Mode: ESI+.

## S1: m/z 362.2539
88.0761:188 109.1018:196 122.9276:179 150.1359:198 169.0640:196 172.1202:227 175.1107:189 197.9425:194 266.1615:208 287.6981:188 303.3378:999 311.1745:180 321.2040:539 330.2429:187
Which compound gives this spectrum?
Small ions: 172.1202 C6H14N5O+, 109.1018 C8H13+, 88.0761 C4H10NO+. RT = 12.1 min

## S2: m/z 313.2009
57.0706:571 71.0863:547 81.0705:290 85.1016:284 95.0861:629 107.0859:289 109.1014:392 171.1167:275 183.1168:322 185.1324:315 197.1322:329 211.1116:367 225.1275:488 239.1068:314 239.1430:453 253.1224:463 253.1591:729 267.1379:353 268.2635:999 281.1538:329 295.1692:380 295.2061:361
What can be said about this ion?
Tentative composition C17H29O5+. RT = 12.1 min

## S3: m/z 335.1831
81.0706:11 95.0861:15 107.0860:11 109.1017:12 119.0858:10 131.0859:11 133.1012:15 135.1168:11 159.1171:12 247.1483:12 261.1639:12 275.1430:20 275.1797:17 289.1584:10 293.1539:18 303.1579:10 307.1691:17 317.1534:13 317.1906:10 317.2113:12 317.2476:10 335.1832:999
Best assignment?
Tentative composition C17H28NaO5+. Another ion of the same compound would help confirm this. Estimated probability 0.78. RT = 12.2 min.
Annotated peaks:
  335.1832 C17H28NaO5+ precursor
  303.1579 C16H24NaO4+ (loss of CH4O)
  159.1171 C12H15+
  135.1168 C10H15+
  133.1012 C10H13+
  131.0859 C10H11+
  119.0858 C9H11+
  109.1017 C8H13+
  107.0860 C8H11+
  95.0861 C7H11+
  81.0706 C6H9+

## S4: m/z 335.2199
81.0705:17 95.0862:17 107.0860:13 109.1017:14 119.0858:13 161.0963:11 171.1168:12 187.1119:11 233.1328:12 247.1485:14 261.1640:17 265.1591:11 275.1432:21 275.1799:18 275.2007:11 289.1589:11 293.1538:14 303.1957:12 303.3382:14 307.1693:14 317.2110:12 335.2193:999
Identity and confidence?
Tentative composition C18H32NaO4+. Another ion of the same compound would help confirm this. RT = 12.2 min

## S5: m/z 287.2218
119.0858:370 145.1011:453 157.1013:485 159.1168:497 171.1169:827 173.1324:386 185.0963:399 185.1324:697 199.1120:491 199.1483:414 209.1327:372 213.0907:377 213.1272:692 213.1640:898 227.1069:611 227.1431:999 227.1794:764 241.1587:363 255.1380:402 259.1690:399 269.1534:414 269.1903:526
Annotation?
Ion C16H31O4+, likely [M+H]+ of C16H30O4; structure open. RT = 12.2 min

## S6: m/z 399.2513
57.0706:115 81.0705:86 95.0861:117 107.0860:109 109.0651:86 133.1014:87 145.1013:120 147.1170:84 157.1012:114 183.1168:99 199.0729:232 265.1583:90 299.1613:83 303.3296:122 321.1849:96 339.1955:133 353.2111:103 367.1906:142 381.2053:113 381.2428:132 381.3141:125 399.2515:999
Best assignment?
Tentative composition C23H36NaO4+. Estimated probability 0.71. RT = 12.2 min.
Annotated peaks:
  399.2515 C23H36NaO4+ precursor
  381.2428 C23H34NaO3+ (loss of H2O)
  353.2111 C21H30NaO3+ (loss of C2H6O)
  339.1955 C20H28NaO3+ (loss of C3H8O)
  265.1583 C17H22NaO+
  199.0729 C11H12NaO2+
  183.1168 C14H15+
  157.1012 C12H13+
  147.1170 C11H15+
  145.1013 C11H13+
  133.1014 C10H13+
  109.0651 C7H9O+
  107.0860 C8H11+
  95.0861 C7H11+
  81.0705 C6H9+
  57.0706 C4H9+

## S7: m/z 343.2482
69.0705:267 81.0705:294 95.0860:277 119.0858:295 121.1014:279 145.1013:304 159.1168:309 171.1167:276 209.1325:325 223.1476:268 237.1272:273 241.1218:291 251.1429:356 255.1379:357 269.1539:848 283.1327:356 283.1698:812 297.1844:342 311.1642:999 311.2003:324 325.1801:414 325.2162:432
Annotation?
Small ions: 121.1014 C9H13+, 119.0858 C9H11+, 95.0860 C7H11+, 81.0705 C6H9+, 69.0705 C5H9+. RT = 12.2 min

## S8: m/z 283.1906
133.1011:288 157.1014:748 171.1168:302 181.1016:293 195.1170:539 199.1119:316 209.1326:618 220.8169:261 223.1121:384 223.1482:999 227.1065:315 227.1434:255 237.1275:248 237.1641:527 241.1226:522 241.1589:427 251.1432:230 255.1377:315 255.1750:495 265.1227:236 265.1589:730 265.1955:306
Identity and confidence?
Tentative composition C16H27O4+. The call may need more than this one scan. RT = 12.3 min

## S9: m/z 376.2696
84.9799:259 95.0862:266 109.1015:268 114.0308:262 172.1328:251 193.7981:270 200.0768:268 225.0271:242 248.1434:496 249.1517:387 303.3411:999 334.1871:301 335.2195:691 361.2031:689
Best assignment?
Small ions: 109.1015 C8H13+, 95.0862 C7H11+. RT = 12.4 min

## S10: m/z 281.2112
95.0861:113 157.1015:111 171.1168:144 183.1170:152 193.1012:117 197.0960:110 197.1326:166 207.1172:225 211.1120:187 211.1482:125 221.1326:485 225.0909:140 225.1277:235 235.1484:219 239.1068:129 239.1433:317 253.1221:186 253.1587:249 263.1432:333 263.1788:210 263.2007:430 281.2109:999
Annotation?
Composition C17H29O3+; not identified further. RT = 12.4 min

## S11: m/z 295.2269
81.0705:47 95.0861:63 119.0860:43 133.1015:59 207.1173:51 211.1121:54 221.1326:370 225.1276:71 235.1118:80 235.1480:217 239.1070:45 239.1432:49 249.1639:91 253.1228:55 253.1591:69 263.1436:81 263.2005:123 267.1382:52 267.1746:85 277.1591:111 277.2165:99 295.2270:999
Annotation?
Tentative composition C18H31O3+. RT = 12.4 min

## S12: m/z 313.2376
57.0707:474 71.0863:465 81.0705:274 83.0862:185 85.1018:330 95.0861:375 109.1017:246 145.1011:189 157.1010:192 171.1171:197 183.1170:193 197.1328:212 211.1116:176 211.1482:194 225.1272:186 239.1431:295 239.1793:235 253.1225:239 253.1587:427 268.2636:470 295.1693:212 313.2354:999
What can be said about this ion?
Tentative composition C18H33O4+. Estimated probability 0.80. RT = 12.4 min.
Annotated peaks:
  313.2354 C18H33O4+ precursor
  211.1482 C16H19+
  197.1328 C15H17+
  171.1171 C13H15+
  157.1010 C12H13+
  145.1011 C11H13+
  109.1017 C8H13+
  95.0861 C7H11+
  85.1018 C6H13+
  83.0862 C6H11+
  81.0705 C6H9+
  71.0863 C5H11+
  57.0707 C4H9+

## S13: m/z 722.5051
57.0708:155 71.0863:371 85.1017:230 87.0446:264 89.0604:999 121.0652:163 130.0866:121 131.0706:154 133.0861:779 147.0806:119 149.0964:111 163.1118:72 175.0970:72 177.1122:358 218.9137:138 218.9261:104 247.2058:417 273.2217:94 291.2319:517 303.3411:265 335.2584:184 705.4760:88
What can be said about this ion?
[M+NH4]+ of C37H68O12; a weak lead is CCCCCCCCCc1ccc(OCCOCCOCCOCCOCCOCCOCCOCCOCCOCCOCCO)cc1 or something close to it. Class: Phenol ethers. Estimated probability 0.52. RT = 12.4 min.
Chance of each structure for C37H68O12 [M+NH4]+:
  CCCCCCCCCc1ccc(OCCOCCOCCOCCOCCOCCOCCOCCOCCOCCOCCO)cc1, p=0.37
  CCCCCCC(C)(C)c1ccc(OCCOCCOCCOCCOCCOCCOCCOCCOCCOCCOCCO)cc1, p=0.11
  CCC(C)CCC(CC)c1ccc(OCCOCCOCCOCCOCCOCCOCCOCCOCCOCCOCCO)cc1, p=0.06
  not listed, p=0.46
Annotated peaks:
  335.2584 C21H35O3+
  291.2319 C19H31O2+
  273.2217 C19H29O+
  247.2058 C17H27O+
  177.1122 C8H17O4+
  175.0970 C8H15O4+
  163.1118 C11H15O+
  149.0964 C10H13O+
  147.0806 C10H11O+
  133.0861 C6H13O3+
  131.0706 C6H11O3+
  121.0652 C8H9O+
  89.0604 C4H9O2+
  87.0446 C4H7O2+
  85.1017 C6H13+
  71.0863 C5H11+
  57.0708 C4H9+

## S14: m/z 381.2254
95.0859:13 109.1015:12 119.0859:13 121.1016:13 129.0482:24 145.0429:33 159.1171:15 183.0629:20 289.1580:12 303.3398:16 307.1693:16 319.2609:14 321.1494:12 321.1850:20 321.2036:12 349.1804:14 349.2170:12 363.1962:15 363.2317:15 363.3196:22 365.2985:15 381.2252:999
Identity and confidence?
Tentative composition C19H34NaO6+. Another ion of the same compound would help confirm this. RT = 12.4 min

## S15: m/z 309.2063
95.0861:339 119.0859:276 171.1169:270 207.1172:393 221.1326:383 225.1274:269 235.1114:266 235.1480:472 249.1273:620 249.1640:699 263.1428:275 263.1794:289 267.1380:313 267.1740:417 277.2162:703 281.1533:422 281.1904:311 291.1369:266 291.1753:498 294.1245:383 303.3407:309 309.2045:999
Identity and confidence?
Tentative composition C18H29O4+. The call may need more than this one scan. RT = 12.4 min

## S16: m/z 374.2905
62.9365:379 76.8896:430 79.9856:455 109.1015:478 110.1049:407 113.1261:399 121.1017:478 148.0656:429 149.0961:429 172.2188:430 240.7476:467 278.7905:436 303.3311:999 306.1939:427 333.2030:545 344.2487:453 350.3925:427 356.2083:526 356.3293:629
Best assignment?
Tentative composition C20H40NO5+. This scan alone may not settle the call. RT = 12.5 min

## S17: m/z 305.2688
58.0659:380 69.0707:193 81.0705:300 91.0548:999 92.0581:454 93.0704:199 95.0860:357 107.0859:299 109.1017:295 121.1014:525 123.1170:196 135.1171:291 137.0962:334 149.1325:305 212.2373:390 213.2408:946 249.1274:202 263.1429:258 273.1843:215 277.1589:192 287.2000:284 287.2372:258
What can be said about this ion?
Tentative composition C17H37O4+. RT = 12.5 min

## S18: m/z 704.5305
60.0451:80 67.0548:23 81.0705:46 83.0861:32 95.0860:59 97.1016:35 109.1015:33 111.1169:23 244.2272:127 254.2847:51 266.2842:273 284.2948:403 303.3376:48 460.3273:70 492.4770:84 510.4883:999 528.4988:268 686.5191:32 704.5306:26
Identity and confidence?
[M+H]+ of C38H73NO10; a weak lead is Alpha-Galactouronosylceramide II, CCCCCCCCCCCCCCCC(O)C(COC1OC(C(=O)O)C(O)C(O)C1O)NC(=O)C(O)CCCCCCCCCCCC or something close to it. Class: Sphingolipids. Estimated probability 0.69. RT = 12.5 min.
Chance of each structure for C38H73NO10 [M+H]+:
  Alpha-Galactouronosylceramide II, CCCCCCCCCCCCCCCC(O)C(COC1OC(C(=O)O)C(O)C(O)C1O)NC(=O)C(O)CCCCCCCCCCCC, p=0.69
  not listed, p=0.31
Annotated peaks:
  704.5306 C38H74NO10+ precursor
  528.4988 C32H66NO4+
  510.4883 C32H64NO3+
  460.3273 C24H46NO7+
  284.2948 C18H38NO+
  266.2842 C18H36N+
  254.2847 C17H36N+
  244.2272 C14H30NO2+
  95.0860 C7H11+
  81.0705 C6H9+
  60.0451 C2H6NO+

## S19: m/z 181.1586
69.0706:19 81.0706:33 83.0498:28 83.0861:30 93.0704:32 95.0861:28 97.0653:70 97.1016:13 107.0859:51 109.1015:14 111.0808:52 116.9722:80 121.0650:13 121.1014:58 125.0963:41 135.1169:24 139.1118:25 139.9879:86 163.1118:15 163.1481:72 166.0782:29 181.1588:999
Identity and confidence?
Composition C12H21O+; not identified further. Estimated probability 1.00. RT = 12.5 min.
Annotated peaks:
  181.1588 C12H21O+ precursor
  163.1481 C12H19+ (loss of H2O)
  139.1118 C9H15O+ (loss of C3H6)
  135.1169 C10H15+ (loss of C2H6O)
  125.0963 C8H13O+ (loss of C4H8)
  121.1014 C9H13+ (loss of C3H8O)
  111.0808 C7H11O+ (loss of C5H10)
  109.1015 C8H13+ (loss of C4H8O)
  107.0859 C8H11+ (loss of C4H10O)
  97.1016 C7H13+ (loss of C5H8O)
  97.0653 C6H9O+ (loss of C6H12)
  95.0861 C7H11+ (loss of C5H10O)
  93.0704 C7H9+ (loss of C5H12O)
  83.0861 C6H11+ (loss of C6H10O)
  83.0498 C5H7O+ (loss of C7H14)
  81.0706 C6H9+
  69.0706 C5H9+

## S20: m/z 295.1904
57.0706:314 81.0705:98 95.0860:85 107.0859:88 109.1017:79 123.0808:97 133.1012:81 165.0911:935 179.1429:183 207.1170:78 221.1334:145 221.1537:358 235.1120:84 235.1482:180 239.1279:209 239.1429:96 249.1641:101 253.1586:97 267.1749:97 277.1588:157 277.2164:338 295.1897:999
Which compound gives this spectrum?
Losses from the precursor: C4H8 to 239.1279. Small ions: 133.1012 C10H13+, 123.0808 C8H11O+, 109.1017 C8H13+, 107.0859 C8H11+, 95.0860 C7H11+, 81.0705 C6H9+, 57.0706 C4H9+. RT = 12.5 min

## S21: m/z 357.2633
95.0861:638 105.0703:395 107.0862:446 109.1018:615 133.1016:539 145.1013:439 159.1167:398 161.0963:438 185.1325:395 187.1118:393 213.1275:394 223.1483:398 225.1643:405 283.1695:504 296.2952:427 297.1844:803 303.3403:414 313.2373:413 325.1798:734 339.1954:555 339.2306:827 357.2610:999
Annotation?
Tentative composition C20H37O5+. This scan alone may not settle the call. Estimated probability 0.80. RT = 12.5 min.
Chance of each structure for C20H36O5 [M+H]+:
  Lagochilin, CC1CCC2C(C)(CO)C(O)CCC2(C)C12CCC(CO)(CCO)O2, p=0.16
  not listed, p=0.84
Annotated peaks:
  357.2610 C20H37O5+ precursor
  313.2373 C18H33O4+ (loss of C2H4O)
  225.1643 C17H21+
  187.1118 C13H15O+
  185.1325 C14H17+
  161.0963 C11H13O+
  159.1167 C12H15+
  145.1013 C11H13+
  133.1016 C10H13+
  109.1018 C8H13+
  107.0862 C8H11+
  105.0703 C8H9+
  95.0861 C7H11+

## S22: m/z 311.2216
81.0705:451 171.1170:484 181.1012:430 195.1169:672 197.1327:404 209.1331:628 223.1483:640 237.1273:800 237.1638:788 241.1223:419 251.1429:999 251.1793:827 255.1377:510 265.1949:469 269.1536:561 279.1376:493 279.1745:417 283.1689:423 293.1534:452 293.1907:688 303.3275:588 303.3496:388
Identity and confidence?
Tentative composition C18H31O4+. The call may need more than this one scan. RT = 12.6 min

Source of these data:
Listed for the study as a whole: Synechococcus, environmental samples
MS platform: Orbitrap QExactive HF
Preparation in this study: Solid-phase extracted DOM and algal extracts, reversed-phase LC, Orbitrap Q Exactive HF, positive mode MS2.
Material: marine DOM
Title: DOM Interlab-LCMS 2021 - lab15
MassIVE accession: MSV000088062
